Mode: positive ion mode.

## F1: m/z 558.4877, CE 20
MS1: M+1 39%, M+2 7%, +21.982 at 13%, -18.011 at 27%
107.082 | 2
108.084 | 4
109.098 | 2
119.087 | 3
250.248 | 2
250.259 | 2
262.252 | 100 (C18H32N+)
263.257 | 19
274.949 | 4
280.260 | 13
522.469 | 3
540.465 | 4
540.500 | 3
541.466 | 3
Call: A weak lead: Cer 36:5;O2, C36H63NO3, [M+H]+. A better scan would help confirm this. It comes off at 4.1 min.

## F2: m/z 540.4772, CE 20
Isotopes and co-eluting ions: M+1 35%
107.087 | 4
107.094 | 2
109.104 | 2
121.100 | 2
135.109 | 7
262.241 | 23
262.253 | 100 (C18H32N+)
263.256 | 15
265.265 | 2
280.258 | 6
280.275 | 5
281.269 | 2
290.840 | 2
523.475 | 2
Call: A weak lead: Cer 36:5;O2, C36H63NO3, [M+H-H2O]+. This ion alone may not settle the call. It comes off at 4.1 min.

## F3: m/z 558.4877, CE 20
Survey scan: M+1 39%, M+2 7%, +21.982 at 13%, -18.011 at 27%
119.085 | 2
121.101 | 2
149.122 | 2
161.135 | 2
250.256 | 4
250.269 | 3
262.253 | 100 (C18H32N+)
263.251 | 19
263.264 | 7
264.266 | 3
280.263 | 8 (C18H34NO+)
281.262 | 2
540.492 | 10
541.470 | 3
Call: A weak lead: Cer 36:5;O2, C36H63NO3, [M+H]+. A better scan would help confirm this. It comes off at 4.1 min.

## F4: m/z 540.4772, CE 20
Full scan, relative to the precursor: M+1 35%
107.090 | 2
133.101 | 3
220.219 | 2
245.214 | 4
250.259 | 3
261.227 | 2
262.194 | 4
262.254 | 100 (C18H32N+)
262.274 | 21
263.255 | 16
264.254 | 4
280.262 | 4 (C18H34NO+)
281.264 | 9
522.469 | 5 (C36H60NO+)
Call: A weak lead: Cer 36:5;O2, C36H63NO3, [M+H-H2O]+. This ion alone may not settle the call. It comes off at 4.1 min.

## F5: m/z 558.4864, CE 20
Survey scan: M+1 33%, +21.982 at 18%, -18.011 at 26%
119.083 | 3
135.114 | 4
250.244 | 3
250.252 | 5 (C17H32N+)
251.257 | 3
262.214 | 3
262.253 | 100 (C18H32N+)
263.253 | 21
264.273 | 6
280.258 | 14
280.272 | 4
523.439 | 3
540.472 | 9 (C36H62NO2+)
541.482 | 6
Call: A weak lead: Cer 36:5;O2, C36H63NO3, [M+H]+. A better scan would help confirm this. It comes off at 4.1 min.

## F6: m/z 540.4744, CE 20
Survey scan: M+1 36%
108.083 | 5
109.094 | 3
119.081 | 14
121.099 | 7
133.104 | 3
150.136 | 2
171.117 | 3
250.251 | 3
262.251 | 100 (C18H32N+)
263.250 | 14
280.264 | 3
281.253 | 7
507.385 | 3
522.455 | 3
Call: A weak lead: Cer 36:5;O2, C36H63NO3, [M+H-H2O]+. This ion alone may not settle the call. It comes off at 4.1 min.

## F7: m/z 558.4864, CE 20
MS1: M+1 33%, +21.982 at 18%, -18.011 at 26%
121.109 | 3
136.116 | 3
149.138 | 2
233.226 | 2
262.251 | 100 (C18H32N+)
263.257 | 15
264.265 | 2
280.260 | 9
280.277 | 3
281.265 | 3
522.464 | 3
540.450 | 12
540.485 | 7
541.482 | 2
Call: A weak lead: Cer 36:5;O2, C36H63NO3, [M+H]+. A better scan would help confirm this. It comes off at 4.1 min.

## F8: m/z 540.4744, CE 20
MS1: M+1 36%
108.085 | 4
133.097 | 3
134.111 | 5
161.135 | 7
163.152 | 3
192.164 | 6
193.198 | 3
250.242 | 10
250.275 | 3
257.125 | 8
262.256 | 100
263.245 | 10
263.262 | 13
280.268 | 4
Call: Ion formula probably C36H62NO2+. This ion alone may not settle the call. Much of the strong signal is not assigned to this ion. It comes off at 4.1 min.

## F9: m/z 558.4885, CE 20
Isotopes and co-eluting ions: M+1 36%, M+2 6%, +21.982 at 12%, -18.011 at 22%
107.087 | 5 (C8H11+)
119.086 | 5 (C9H11+)
147.118 | 3
161.135 | 3
262.211 | 6
262.253 | 100 (C18H32N+)
263.257 | 13
264.266 | 3
280.268 | 11
522.458 | 7
540.459 | 4
540.488 | 8
541.479 | 8
542.511 | 3
Call: Likely the lipid Cer 36:5;O2 (C36H63NO3, [M+H]+). It comes off at 4.1 min.

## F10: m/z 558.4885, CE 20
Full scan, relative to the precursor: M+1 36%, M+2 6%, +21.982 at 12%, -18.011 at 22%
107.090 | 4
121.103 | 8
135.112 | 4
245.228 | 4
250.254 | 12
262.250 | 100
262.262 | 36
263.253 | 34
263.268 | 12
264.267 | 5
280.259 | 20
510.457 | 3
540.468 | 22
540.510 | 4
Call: Ion formula probably C36H64NO3+. A better scan would help confirm this. Much of the strong signal is not assigned to this ion. It comes off at 4.1 min.

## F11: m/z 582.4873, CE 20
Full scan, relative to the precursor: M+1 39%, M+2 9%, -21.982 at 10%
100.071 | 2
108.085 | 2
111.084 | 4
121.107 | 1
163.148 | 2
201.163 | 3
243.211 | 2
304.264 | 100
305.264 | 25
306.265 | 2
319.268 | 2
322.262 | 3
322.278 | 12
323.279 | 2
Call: Likely the lipid Cer 36:4;O2 (C36H65NO3, [M+Na]+). This ion alone may not settle the call. It comes off at 4.2 min.

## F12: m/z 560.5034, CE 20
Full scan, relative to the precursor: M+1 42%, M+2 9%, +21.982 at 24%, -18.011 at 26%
107.085 | 2
119.087 | 3
121.102 | 2
128.096 | 2
250.254 | 5 (C17H32N+)
262.253 | 100 (C18H32N+)
263.258 | 24
264.261 | 2
280.259 | 15
280.275 | 4
281.267 | 3
524.475 | 2
542.490 | 11 (C36H64NO2+)
543.498 | 4
Call: A weak lead: Cer 36:4;O2, C36H65NO3, [M+H]+. It comes off at 4.2 min.

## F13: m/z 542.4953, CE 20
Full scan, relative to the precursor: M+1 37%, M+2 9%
105.070 | 3
107.083 | 2
121.104 | 3
135.103 | 2
250.252 | 5 (C17H32N+)
262.227 | 2
262.255 | 100 (C18H32N+)
263.257 | 21
264.227 | 3
280.250 | 3
280.274 | 6
512.462 | 3
524.492 | 4
542.493 | 6 (C36H64NO2+ precursor)
Call: A weak lead: Cer 36:4;O2, C36H65NO3, [M+H-H2O]+. It comes off at 4.3 min.

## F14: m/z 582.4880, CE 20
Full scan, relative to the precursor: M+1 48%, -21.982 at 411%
109.100 | 3
123.113 | 4
138.098 | 3
181.120 | 2 (C9H18NaO2+)
261.233 | 3
304.264 | 43
305.262 | 15
305.279 | 15 (C19H38NaO+)
320.256 | 2
322.263 | 5
322.278 | 14
323.277 | 5
566.513 | 2
582.484 | 100 (C36H65NNaO3+ precursor)
Call: Likely the lipid Cer 36:4;O2 (C36H65NO3, [M+Na]+). This ion alone may not settle the call. It comes off at 4.3 min.

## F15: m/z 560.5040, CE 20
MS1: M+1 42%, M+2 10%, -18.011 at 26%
119.086 | 3
121.104 | 2
133.105 | 2
135.117 | 2
245.225 | 3
250.255 | 5 (C17H32N+)
262.254 | 100 (C18H32N+)
263.257 | 22
264.255 | 2
280.262 | 17 (C18H34NO+)
280.279 | 3
524.481 | 3
542.497 | 10 (C36H64NO2+)
543.500 | 4
Call: A weak lead: Cer 36:4;O2, C36H65NO3, [M+H]+. It comes off at 4.3 min.

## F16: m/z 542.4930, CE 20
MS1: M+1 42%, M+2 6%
107.090 | 3
109.102 | 4
119.085 | 2
135.117 | 3
234.230 | 2
245.224 | 2
262.232 | 5
262.255 | 100 (C18H32N+)
263.255 | 16
263.266 | 7
264.265 | 2
280.266 | 11 (C18H34NO+)
524.487 | 6 (C36H62NO+)
542.491 | 8 (C36H64NO2+ precursor)
Call: A weak lead: Cer 36:4;O2, C36H65NO3, [M+H-H2O]+. It comes off at 4.3 min.

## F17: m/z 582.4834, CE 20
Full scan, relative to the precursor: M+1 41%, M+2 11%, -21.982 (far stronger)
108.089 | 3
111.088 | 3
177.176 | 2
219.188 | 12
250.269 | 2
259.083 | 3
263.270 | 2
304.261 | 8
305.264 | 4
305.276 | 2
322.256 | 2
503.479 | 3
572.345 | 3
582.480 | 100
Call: Ion formula C36H65NNaO3+; adduct and structure open. This ion alone may not settle the call. It comes off at 4.3 min.

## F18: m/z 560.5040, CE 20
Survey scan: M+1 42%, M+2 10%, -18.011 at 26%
245.228 | 2
250.253 | 5 (C17H32N+)
262.253 | 100 (C18H32N+)
263.259 | 18
264.267 | 2
280.260 | 8
280.272 | 6
281.271 | 4
512.484 | 2
524.467 | 2
524.491 | 2
542.491 | 10 (C36H64NO2+)
543.497 | 4
544.500 | 3
Call: A weak lead: Cer 36:4;O2, C36H65NO3, [M+H]+. It comes off at 4.3 min.

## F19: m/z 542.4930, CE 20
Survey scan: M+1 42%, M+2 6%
107.090 | 6
108.093 | 2
119.085 | 2
121.103 | 3
135.119 | 2
246.226 | 4
250.248 | 4
262.255 | 100 (C18H32N+)
263.257 | 20
264.232 | 2
264.264 | 2
280.265 | 15 (C18H34NO+)
281.264 | 2
525.493 | 2
Call: A weak lead: Cer 36:4;O2, C36H65NO3, [M+H-H2O]+. This ion alone may not settle the call. It comes off at 4.3 min.

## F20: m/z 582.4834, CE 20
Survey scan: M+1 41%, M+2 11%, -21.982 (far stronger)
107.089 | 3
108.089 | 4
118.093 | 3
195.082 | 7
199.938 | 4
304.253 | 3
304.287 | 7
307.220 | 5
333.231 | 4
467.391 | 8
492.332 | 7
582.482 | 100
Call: Ion formula C36H65NNaO3+; adduct and structure open. This ion alone may not settle the call. It comes off at 4.3 min.

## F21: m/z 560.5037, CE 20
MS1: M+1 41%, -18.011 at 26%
125.137 | 8
175.141 | 9
250.262 | 3
262.253 | 100 (C18H32N+)
262.283 | 4
263.257 | 22
264.283 | 3
280.254 | 23
281.279 | 5
524.482 | 3
542.496 | 11 (C36H64NO2+)
543.489 | 4
543.525 | 4
544.508 | 2
Call: Ion formula probably C36H66NO3+. It comes off at 4.3 min.

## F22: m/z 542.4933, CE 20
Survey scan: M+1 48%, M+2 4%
119.080 | 7
119.097 | 3
121.098 | 3
128.119 | 5
246.238 | 4
251.255 | 6
262.203 | 7
262.255 | 100 (C18H32N+)
263.236 | 3
263.255 | 17
280.269 | 8
281.263 | 11
286.095 | 5
331.265 | 5 (C22H35O2+)
Call: Ion formula probably C36H64NO2+. This ion alone may not settle the call. It comes off at 4.3 min.

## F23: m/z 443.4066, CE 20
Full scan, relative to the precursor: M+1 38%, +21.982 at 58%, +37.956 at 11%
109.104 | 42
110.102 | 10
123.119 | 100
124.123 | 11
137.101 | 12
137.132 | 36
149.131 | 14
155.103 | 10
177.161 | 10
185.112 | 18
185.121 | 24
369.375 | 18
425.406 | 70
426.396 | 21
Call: Ion formula probably C27H55O4+. Much of the strong signal is not assigned to this ion. It comes off at 4.3 min.

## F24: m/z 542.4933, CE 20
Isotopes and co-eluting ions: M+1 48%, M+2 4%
133.105 | 9
177.156 | 6
209.210 | 14
250.260 | 9
262.254 | 100 (C18H32N+)
262.278 | 8
263.257 | 41
263.273 | 8 (C19H35+)
264.744 | 8
280.259 | 24
280.273 | 11
363.314 | 7
399.265 | 7
439.314 | 8
Call: A weak lead: Cer 36:4;O2, C36H65NO3, [M+H-H2O]+. A better scan would help confirm this. It comes off at 4.3 min.

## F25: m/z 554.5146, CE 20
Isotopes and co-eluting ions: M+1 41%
107.088 | 3
121.100 | 11 (C9H13+)
135.122 | 7
264.272 | 33
265.251 | 6 (C18H33O+)
272.262 | 6
282.265 | 6
282.283 | 29
519.489 | 3
536.501 | 100 (C34H66NO3+)
536.561 | 7
537.506 | 38
538.521 | 6
554.517 | 5 (C34H68NO4+ precursor)
Call: A weak lead: Cer 34:1;O3, C34H67NO4, [M+H]+. A better scan would help confirm this. It comes off at 4.4 min.

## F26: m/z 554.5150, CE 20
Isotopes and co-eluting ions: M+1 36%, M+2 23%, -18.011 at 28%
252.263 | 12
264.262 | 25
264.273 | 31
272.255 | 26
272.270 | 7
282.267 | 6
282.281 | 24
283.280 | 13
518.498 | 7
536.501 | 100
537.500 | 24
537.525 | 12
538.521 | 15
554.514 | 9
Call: A weak lead: Cer 34:1;O3, C34H67NO4, [M+H]+. Much of the strong signal is not assigned to this ion. It comes off at 4.4 min.

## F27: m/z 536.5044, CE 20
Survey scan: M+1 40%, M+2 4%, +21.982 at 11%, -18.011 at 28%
107.088 | 2
250.255 | 6 (C17H32N+)
256.271 | 4
262.216 | 2
262.253 | 100 (C18H32N+)
263.257 | 23
264.263 | 9
264.276 | 2
280.246 | 4
280.263 | 10 (C18H34NO+)
281.269 | 7
500.496 | 2
518.495 | 6 (C34H64NO2+)
519.500 | 3
Call: A weak lead: Cer 34:2;O2, C34H65NO3, [M+H]+. It comes off at 4.4 min.

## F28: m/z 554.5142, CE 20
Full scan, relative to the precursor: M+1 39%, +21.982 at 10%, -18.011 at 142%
109.103 | 12
247.239 | 10
256.265 | 7 (C16H34NO+)
264.270 | 95 (C18H34N+)
264.285 | 18
265.255 | 7 (C18H33O+)
265.279 | 8
282.278 | 35 (C18H36NO+)
283.278 | 7
518.497 | 10 (C34H64NO2+)
536.500 | 100 (C34H66NO3+)
537.497 | 12
537.517 | 31
538.521 | 20
Call: A weak lead: Cer 34:1;O3, C34H67NO4, [M+H]+. It comes off at 4.4 min.

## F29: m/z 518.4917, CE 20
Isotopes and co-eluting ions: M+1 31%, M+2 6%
107.084 | 4 (C8H11+)
119.087 | 5 (C9H11+)
133.104 | 7
163.158 | 3
193.196 | 2
250.251 | 6 (C17H32N+)
256.251 | 5
260.107 | 4
262.254 | 100 (C18H32N+)
263.252 | 23
263.266 | 12
264.260 | 3
280.271 | 9
518.499 | 3 (C34H64NO2+ precursor)
Call: Likely formula C34H65NO3 ([M+H-H2O]+, ion C34H64NO2+). It comes off at 4.4 min.

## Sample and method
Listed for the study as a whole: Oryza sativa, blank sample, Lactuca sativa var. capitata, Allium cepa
MS platform: Waters Xevo G2 Q-Tof
Sample: organism: Cucurbita pepo var. melopepo; tissue: fruit storage parenchyma(fruit flesh)
Title: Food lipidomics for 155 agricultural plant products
